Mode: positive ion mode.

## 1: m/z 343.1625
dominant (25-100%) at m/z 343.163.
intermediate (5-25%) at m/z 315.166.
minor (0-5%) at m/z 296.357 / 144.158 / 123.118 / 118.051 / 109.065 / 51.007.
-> Ion formula probably C17H24N2NaO4+. This scan alone may not settle the call. (p = 0.84). Eluted at 3.7 min.
Assigned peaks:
- 51.007: H3O3+
- 109.065: C7H9O+
- 118.051: C4H8NO3+
- 123.118: C9H15+
- 343.163: C17H24N2NaO4+ (precursor)

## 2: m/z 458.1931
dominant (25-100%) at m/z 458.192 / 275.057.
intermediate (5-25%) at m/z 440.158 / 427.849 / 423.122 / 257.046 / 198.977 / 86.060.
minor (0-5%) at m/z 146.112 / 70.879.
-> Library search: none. No confident formula. Fragments with one fitting formula: 86.060 C4H8NO+. Eluted at 3.7 min.

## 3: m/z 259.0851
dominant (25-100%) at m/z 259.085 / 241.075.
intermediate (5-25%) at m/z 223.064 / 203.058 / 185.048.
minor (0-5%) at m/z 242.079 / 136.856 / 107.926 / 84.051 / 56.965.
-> Reads as metal adduct ion. (p = 0.90). Eluted at 3.7 min.

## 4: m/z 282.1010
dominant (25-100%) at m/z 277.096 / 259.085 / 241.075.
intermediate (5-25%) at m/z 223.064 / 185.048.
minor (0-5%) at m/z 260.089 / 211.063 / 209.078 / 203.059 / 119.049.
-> Reads as metal adduct ion. (p = 0.75). Eluted at 3.7 min.

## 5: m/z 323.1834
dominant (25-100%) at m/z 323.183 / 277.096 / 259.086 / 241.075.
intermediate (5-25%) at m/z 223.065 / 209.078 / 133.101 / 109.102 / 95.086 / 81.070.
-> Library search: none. No confident formula. Fragments with one fitting formula: 133.101 C10H13+, 109.102 C8H13+, 95.086 C7H11+, 81.070 C6H9+. Eluted at 3.7 min.

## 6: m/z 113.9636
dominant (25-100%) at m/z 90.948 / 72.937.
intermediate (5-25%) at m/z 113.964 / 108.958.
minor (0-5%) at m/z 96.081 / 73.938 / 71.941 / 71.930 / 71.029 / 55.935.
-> Probably not a sample metabolite as such: iron adduct ion, FeC2H4NO+. (p = 0.97). Eluted at 3.7 min.

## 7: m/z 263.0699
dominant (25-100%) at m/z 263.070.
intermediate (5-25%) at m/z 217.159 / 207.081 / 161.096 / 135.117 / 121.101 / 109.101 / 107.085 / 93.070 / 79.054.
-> Ion formula probably C17H11O3+. This scan alone may not settle the call. Eluted at 3.7 min.

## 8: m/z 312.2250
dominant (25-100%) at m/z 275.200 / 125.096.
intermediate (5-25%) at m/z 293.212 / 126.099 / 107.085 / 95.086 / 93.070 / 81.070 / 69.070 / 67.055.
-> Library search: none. No confident formula. Fragments with one fitting formula: 107.085 C8H11+, 95.086 C7H11+, 93.070 C7H9+, 81.070 C6H9+, 69.070 C5H9+, 67.055 C5H7+. Eluted at 3.8 min.

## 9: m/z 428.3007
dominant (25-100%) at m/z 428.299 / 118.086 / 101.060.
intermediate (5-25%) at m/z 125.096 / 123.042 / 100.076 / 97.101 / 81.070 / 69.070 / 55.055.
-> Ion formula probably C23H42NO6+. This scan alone may not settle the call. (p = 0.79). Eluted at 3.8 min.
Assigned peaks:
- 55.055: C4H7+
- 69.070: C5H9+
- 81.070: C6H9+
- 97.101: C7H13+
- 100.076: C5H10NO+
- 101.060: C5H9O2+
- 118.086: C5H12NO2+
- 125.096: C8H13O+
- 428.299: C23H42NO6+ (precursor)

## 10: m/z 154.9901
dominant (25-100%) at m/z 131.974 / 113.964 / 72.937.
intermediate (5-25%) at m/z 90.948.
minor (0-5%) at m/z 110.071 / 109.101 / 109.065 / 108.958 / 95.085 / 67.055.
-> Reads as inorganic or metal-containing ion. (p = 0.80). Eluted at 3.8 min.

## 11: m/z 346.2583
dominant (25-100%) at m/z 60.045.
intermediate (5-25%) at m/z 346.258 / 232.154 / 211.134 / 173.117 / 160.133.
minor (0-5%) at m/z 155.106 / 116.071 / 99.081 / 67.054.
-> Ion formula probably C18H36NO5+. This scan alone may not settle the call. (p = 0.75). Eluted at 3.8 min.
Assigned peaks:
- 60.045: C2H6NO+
- 67.054: C5H7+
- 116.071: C5H10NO2+
- 160.133: C8H18NO2+
- 173.117: C9H17O3+
- 232.154: C11H22NO4+
- 346.258: C18H36NO5+ (precursor)

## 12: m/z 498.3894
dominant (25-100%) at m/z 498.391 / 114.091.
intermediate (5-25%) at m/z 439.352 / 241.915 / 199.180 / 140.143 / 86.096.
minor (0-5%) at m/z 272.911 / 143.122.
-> Ion formula probably C27H52N3O5+. This scan alone may not settle the call. (p = 0.69). Eluted at 3.8 min.
Assigned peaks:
- 86.096: C5H12N+
- 114.091: C6H12NO+
- 140.143: C9H18N+
- 199.180: C11H23N2O+
- 439.352: C25H47N2O4+
- 498.391: C27H52N3O5+ (precursor)

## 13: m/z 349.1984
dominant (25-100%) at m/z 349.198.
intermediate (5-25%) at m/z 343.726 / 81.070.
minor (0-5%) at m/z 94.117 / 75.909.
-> The ion is C18H30NaO5+. Another ion of the same compound would help confirm this. Eluted at 3.8 min.

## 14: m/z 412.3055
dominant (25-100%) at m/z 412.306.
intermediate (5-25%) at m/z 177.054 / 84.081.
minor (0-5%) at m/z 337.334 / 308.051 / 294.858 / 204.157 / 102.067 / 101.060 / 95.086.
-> Likely formula C23H41NO5 ([M+H]+, ion C23H42NO5+). (p = 0.74). Eluted at 3.8 min.
Assigned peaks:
- 84.081: C5H10N+
- 95.086: C7H11+
- 101.060: C5H9O2+
- 177.054: C10H9O3+
- 412.306: C23H42NO5+ (precursor)
Possible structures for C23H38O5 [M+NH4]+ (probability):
- 10% Gemeprost, CCCCC(C)(C)C(O)C=CC1C(O)CC(=O)C1CCCCC=CC(=O)OC
- 90% other

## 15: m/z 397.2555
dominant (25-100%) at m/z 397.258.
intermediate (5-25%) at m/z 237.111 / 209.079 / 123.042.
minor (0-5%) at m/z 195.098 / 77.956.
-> Ion formula probably C20H38NaO6+. This scan alone may not settle the call. (p = 0.78). Eluted at 3.8 min.
Assigned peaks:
- 123.042: C5H8NaO2+
- 195.098: C9H16NaO3+
- 209.079: C9H14NaO4+
- 237.111: C11H18NaO4+
- 397.258: C20H38NaO6+ (precursor)

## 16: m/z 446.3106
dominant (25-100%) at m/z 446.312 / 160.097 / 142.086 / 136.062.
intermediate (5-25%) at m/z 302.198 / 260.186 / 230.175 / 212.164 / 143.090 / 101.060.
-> Ion formula probably C23H44NO7+. (p = 0.54). Eluted at 3.8 min.
Assigned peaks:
- 101.060: C5H9O2+
- 142.086: C7H12NO2+
- 160.097: C7H14NO3+
- 212.164: C12H22NO2+
- 230.175: C12H24NO3+
- 260.186: C13H26NO4+
- 446.312: C23H44NO7+ (precursor)
Possible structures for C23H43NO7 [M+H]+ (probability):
- 33% CCC1CCC(C)C(OC2C(C)CC(C)C(OC3OCC(C)(O)C(NC)C3O)C2O)O1
- 67% other

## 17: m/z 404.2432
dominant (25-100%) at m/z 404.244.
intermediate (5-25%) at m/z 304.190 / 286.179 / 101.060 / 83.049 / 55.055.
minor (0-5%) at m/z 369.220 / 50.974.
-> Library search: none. No confident formula. Fragments with one fitting formula: 101.060 C5H9O2+, 83.049 C5H7O+, 55.055 C4H7+. Eluted at 3.8 min.

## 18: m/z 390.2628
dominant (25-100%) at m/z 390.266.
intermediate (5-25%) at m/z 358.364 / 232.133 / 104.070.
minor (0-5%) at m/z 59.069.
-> Ion formula probably C23H36NO4+. This scan alone may not settle the call. (p = 0.72). Eluted at 3.9 min.
Assigned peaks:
- 104.070: C4H10NO2+
- 232.133: C14H18NO2+
- 390.266: C23H36NO4+ (precursor)
Possible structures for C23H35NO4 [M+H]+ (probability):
- 13% CC12CCC3C(CC(=O)C4CC(OC(=O)CCCN)CCC43C)C1CCC2=O
- 3% CC(N)CC(=O)OC1CCC2(C)C(C1)C(=O)CC1C3CCC(=O)C3(C)CCC12
- 84% other

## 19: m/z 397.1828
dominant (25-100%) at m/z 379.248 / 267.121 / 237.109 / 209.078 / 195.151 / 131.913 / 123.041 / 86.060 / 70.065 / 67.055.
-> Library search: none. No confident formula. Fragments with one fitting formula: 86.060 C4H8NO+, 70.065 C4H8N+. Often a marker: 70.065 (proline immonium); isomers are possible. Eluted at 3.9 min.

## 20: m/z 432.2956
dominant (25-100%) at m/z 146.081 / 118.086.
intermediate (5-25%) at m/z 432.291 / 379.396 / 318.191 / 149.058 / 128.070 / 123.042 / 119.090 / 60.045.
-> Ion formula probably C22H42NO7+. (p = 0.76). Eluted at 3.9 min.
Assigned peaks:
- 60.045: C2H6NO+
- 118.086: C5H12NO2+
- 128.070: C6H10NO2+
- 146.081: C6H12NO3+
- 318.191: C15H28NO6+
- 432.291: C22H42NO7+ (precursor)

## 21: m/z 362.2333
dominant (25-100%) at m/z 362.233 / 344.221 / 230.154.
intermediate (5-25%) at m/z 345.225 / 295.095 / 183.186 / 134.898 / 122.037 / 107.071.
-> Ion formula probably C21H32NO4+. (p = 0.52). Eluted at 4.0 min.
Assigned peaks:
- 122.037: C7H6O2+•
- 230.154: C15H20NO+
- 344.221: C21H30NO3+
- 362.233: C21H32NO4+ (precursor)

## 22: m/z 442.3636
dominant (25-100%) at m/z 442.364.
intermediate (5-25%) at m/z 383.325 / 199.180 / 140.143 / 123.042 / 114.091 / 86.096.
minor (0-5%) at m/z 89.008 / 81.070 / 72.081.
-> Likely formula C24H47N3O4 ([M+H]+, ion C24H48N3O4+). Likely class: Fatty Acyls. This scan alone may not settle the call. (p = 0.92). Eluted at 4.0 min.
Assigned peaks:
- 72.081: C4H10N+
- 81.070: C6H9+
- 86.096: C5H12N+
- 114.091: C6H12NO+
- 123.042: C5H5N3O+•
- 140.143: C9H18N+
- 199.180: C11H23N2O+
- 442.364: C24H48N3O4+ (precursor)
Possible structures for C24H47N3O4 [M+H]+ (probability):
- 13% CC(=O)NCCCCNCCCCNC(=O)CCCCCCCCCCCCC(=O)O (in silico)
- 87% other

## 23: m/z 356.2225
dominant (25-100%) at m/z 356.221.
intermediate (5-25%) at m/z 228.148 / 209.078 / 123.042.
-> Ion formula probably C22H30NO3+. This scan alone may not settle the call. Eluted at 4.0 min.

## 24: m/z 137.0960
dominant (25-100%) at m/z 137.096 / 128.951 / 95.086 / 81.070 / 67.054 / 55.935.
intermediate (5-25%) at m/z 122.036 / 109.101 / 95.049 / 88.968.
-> The ion is C9H13O+. (p = 1.00). Eluted at 4.0 min.
Assigned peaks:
- 67.054: C5H7+
- 81.070: C6H9+
- 95.049: C6H7O+
- 95.086: C7H11+
- 109.101: C8H13+
- 137.096: C9H13O+ (precursor)

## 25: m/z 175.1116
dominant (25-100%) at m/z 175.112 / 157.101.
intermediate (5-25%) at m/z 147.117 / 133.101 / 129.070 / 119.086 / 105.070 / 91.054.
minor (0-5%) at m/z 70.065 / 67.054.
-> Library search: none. No confident formula. Neutral losses: H2O to 157.101, CO to 147.117, C2H2O to 133.101, C2H6O to 129.070. Fragments with one fitting formula: 157.101 C12H13+, 147.117 C11H15+, 133.101 C10H13+, 129.070 C10H9+, 119.086 C9H11+, 105.070 C8H9+, 91.054 C7H7+, 67.054 C5H7+. Often a marker: 91.054 (benzyl or tropylium); isomers are possible. Eluted at 4.0 min.

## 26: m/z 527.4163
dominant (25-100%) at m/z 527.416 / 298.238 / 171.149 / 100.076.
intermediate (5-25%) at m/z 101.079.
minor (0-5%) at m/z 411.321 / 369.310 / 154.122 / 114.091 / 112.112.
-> Ion formula probably C28H55N4O5+. Another ion of the same compound would help confirm this. (p = 0.56). Eluted at 4.0 min.
Assigned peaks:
- 100.076: C5H10NO+
- 112.112: C7H14N+
- 154.122: C9H16NO+
- 171.149: C9H19N2O+
- 298.238: C17H32NO3+
- 369.310: C21H41N2O3+
- 527.416: C28H55N4O5+ (precursor)

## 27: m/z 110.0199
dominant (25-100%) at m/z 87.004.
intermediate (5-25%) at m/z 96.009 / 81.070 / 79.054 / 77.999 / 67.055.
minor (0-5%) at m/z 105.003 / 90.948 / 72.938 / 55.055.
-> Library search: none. No confident formula. Eluted at 4.1 min.

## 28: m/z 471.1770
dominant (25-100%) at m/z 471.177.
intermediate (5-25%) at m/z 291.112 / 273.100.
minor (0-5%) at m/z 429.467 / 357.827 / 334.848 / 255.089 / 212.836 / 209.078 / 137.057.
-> The ion is C27H28NaO6+. Another ion of the same compound would help confirm this. Eluted at 4.1 min.

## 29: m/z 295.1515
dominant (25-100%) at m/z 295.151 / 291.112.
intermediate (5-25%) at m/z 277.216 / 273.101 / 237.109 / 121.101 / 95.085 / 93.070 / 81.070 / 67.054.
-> Likely formula C14H24O5 ([M+Na]+, ion C14H24NaO5+). (p = 0.78). Eluted at 4.1 min.
Assigned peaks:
- 67.054: C5H7+
- 81.070: C6H9+
- 93.070: C7H9+
- 95.085: C7H11+
- 121.101: C9H13+
- 237.109: C11H18NaO4+
- 295.151: C14H24NaO5+ (precursor)

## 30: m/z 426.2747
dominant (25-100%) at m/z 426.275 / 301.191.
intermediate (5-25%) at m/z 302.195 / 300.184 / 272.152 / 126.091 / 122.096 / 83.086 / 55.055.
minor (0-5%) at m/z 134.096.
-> Ion formula probably C25H36N3O3+. (p = 0.69). Eluted at 4.1 min.
Assigned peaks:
- 55.055: C4H7+
- 83.086: C6H11+
- 122.096: C8H12N+
- 126.091: C7H12NO+
- 134.096: C9H12N+
- 301.191: C18H25N2O2+
- 426.275: C25H36N3O3+ (precursor)

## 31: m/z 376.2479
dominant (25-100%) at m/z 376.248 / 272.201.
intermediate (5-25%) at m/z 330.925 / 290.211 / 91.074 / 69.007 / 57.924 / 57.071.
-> Ion formula probably C22H34NO4+. (p = 0.80). Eluted at 4.2 min.
Assigned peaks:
- 57.071: C4H9+
- 272.201: C18H26NO+
- 290.211: C18H28NO2+
- 376.248: C22H34NO4+ (precursor)

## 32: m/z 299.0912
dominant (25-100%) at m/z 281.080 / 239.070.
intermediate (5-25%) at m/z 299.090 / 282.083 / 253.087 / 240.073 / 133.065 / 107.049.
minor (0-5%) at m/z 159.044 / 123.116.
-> Likely formula C17H14O5 ([M+H]+, ion C17H15O5+). (p = 0.90). Eluted at 4.2 min.
Assigned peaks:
- 107.049: C7H7O+
- 133.065: C9H9O+
- 239.070: C15H11O3+
- 253.087: C16H13O3+
- 281.080: C17H13O4+
- 299.090: C17H15O5+ (precursor)
Possible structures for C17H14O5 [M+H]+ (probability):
- 13% 3-(1,8-dihydroxy-9-oxo-10H-anthracen-2-yl)propanoic acid, O=C(O)CCc1ccc2c(c1O)C(=O)c1c(O)cccc1C2
- 87% other

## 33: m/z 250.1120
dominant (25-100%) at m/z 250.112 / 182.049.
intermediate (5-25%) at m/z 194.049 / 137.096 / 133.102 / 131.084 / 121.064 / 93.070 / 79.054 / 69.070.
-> Tentatively N-(3-methylbut-2-enyl)-2-methylsulfanyl-7H-purin-6-amine, CSc1nc(NCC=C(C)C)c2[nH]cnc2n1 (C11H15N5S, [M+H]+). (p = 0.58). Eluted at 4.2 min.
Assigned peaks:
- 69.070: C5H9+
- 79.054: C6H7+
- 93.070: C7H9+
- 182.049: C6H8N5S+
- 194.049: C7H8N5S+
- 250.112: C11H16N5S+ (precursor)
Possible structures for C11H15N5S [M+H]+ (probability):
- 58% N-(3-methylbut-2-enyl)-2-methylsulfanyl-7H-purin-6-amine, CSc1nc(NCC=C(C)C)c2[nH]cnc2n1
- 42% other

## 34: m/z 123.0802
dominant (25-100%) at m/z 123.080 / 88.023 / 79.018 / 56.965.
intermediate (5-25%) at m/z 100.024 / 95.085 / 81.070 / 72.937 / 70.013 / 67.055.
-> Likely formula C8H10O ([M+H]+, ion C8H11O+). Eluted at 4.2 min.

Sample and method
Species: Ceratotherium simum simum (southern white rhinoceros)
MS platform: Q Exactive
Study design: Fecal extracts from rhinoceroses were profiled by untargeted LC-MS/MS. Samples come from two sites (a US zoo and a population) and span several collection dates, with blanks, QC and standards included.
Sex: female
Health: healthy
Extract: methanol-water (1:1)
Setting: zoo
Latitude and longitude as deposited: 32.88 N, 117.23 W
Method: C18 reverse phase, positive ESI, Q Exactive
Material: feces
Study: SD Zoo - Rhino fecal samples 2019
Keywords: Rhino, fecal
